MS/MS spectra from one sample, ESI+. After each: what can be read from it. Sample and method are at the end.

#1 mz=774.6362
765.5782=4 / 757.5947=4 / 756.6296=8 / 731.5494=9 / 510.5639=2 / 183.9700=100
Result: Best ion formula, uncertain: C44H89NO7P+. This scan alone may not settle the call. Much of the strong signal is not assigned to this ion. tR 4790 s.

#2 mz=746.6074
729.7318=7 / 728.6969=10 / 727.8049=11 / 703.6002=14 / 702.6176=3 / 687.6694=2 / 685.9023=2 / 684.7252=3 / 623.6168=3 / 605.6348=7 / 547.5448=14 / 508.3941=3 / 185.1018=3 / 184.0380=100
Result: Mass differences fit HNCO to 703.6002. Best ion formula, uncertain: C42H85NO7P+. This scan alone may not settle the call. tR 4780 s.

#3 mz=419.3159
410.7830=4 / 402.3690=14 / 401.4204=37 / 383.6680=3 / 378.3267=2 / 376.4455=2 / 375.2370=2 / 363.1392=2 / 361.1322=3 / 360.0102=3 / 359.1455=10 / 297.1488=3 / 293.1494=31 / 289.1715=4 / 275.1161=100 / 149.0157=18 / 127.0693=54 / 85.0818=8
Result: Best ion formula, uncertain: C26H43O4+. This scan alone may not settle the call. Much of the strong signal is not assigned to this ion. tR 4769 s.

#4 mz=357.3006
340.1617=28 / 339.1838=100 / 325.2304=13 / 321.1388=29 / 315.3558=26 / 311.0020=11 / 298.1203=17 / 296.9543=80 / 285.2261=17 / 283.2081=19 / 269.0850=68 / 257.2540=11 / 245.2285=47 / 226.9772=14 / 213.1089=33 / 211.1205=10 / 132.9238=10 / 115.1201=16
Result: The ion is C21H41O4+. This scan alone may not settle the call. tR 4809 s.

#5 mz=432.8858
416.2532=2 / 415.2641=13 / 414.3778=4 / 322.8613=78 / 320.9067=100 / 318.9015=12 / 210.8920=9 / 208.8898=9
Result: Reads as inorganic or metal-containing ion. This scan alone may not settle the call. tR 4822 s.

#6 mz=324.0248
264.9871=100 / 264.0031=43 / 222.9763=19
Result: Mass differences fit C2H4O2 to 264.0031. Formula candidates: C11H12NNaO7P+, score 0.11. tR 4819 s.

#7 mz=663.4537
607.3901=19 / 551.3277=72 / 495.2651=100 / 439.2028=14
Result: Mass differences fit C4H8 to 607.3901. [M+H]+ of C42H63O4P, probably Tris(2,4-di-tert-butylphenyl)phosphate, CC(C)(C)c1ccc(OP(=O)(Oc2ccc(C(C)(C)C)cc2C(C)(C)C)Oc2ccc(C(C)(C)C)cc2C(C)(C)C)c(C(C)(C)C)c1. tR 4778 s.
Possible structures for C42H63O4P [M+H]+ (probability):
  Tris(2,4-di-tert-butylphenyl)phosphate, CC(C)(C)c1ccc(OP(=O)(Oc2ccc(C(C)(C)C)cc2C(C)(C)C)Oc2ccc(C(C)(C)C)cc2C(C)(C)C)c(C(C)(C)C)c1 (0.80)
  tris(3,5-ditert-butylphenyl) phosphate, CC(C)(C)c1cc(OP(=O)(Oc2cc(C(C)(C)C)cc(C(C)(C)C)c2)Oc2cc(C(C)(C)C)cc(C(C)(C)C)c2)cc(C(C)(C)C)c1 (0.04)
  not listed (0.16)

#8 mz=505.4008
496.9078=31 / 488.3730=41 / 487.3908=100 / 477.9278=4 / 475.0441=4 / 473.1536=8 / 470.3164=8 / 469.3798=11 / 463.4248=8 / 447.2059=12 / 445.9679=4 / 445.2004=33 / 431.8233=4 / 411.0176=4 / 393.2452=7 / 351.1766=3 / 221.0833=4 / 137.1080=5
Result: Mass differences fit NH3 to 488.3730, H2O to 487.3908, 2 H2O to 469.3798. Best ion formula, uncertain: C30H53N2O4+. tR 4821 s.

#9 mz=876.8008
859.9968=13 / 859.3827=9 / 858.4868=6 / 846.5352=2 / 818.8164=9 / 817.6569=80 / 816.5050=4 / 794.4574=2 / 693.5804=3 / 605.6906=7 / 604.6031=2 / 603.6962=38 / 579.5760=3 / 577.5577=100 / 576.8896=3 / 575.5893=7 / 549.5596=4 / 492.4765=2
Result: Best ion formula, uncertain: C55H106NO6+. tR 4776 s.

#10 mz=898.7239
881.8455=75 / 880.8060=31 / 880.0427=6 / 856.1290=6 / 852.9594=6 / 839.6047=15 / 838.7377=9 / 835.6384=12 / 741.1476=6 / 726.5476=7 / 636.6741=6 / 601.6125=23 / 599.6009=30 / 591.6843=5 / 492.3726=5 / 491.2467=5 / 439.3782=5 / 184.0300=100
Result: Tentatively the lipid PC 44:2 (C52H100NO8P, [M+H]+). This scan alone may not settle the call. tR 4770 s.

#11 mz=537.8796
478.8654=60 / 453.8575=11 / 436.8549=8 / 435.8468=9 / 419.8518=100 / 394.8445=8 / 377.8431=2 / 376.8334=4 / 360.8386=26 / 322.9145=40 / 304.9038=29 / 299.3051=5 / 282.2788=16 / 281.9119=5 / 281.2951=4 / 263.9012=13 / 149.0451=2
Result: Reads as inorganic or metal-containing ion. tR 4822 s.

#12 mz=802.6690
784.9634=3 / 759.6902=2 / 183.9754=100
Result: Best ion formula, uncertain: C46H93NO7P+. This scan alone may not settle the call. tR 4815 s.

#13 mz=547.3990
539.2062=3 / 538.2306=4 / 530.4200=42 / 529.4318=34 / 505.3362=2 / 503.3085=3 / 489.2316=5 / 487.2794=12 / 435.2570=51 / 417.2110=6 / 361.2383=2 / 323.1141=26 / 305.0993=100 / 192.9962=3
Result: Best ion formula, uncertain: C33H55O6+. This scan alone may not settle the call. Much of the strong signal is not assigned to this ion. tR 4800 s.

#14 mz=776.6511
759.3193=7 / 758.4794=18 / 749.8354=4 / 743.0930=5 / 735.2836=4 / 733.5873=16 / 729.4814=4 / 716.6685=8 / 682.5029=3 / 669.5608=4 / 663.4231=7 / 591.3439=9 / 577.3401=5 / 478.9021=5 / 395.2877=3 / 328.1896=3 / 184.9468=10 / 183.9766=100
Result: Best ion formula, uncertain: C44H91NO7P+. This scan alone may not settle the call. tR 4783 s.

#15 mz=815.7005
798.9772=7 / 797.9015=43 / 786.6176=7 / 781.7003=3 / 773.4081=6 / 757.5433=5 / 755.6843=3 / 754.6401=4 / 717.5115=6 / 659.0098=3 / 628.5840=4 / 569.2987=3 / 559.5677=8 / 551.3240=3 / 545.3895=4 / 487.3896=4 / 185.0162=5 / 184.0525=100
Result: Tentatively the lipid SM 42:1;O2 (C47H95N2O6P, [M+H]+). tR 4825 s.

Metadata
Organism: Homo sapiens
MS platform: LTQ Orbitrap Velos
Sample: extract: MPLEx chloroform/methanol, organic phase (lipids); treatment: pandemic H1N1 influenza virus (Cal04); material: cultured lung cells, lipid extract; time: 12 h; strain: Calu-3; method: lipidomics LC-MS/MS, positive mode, C18 column, LTQ Orbitrap Velos
Title: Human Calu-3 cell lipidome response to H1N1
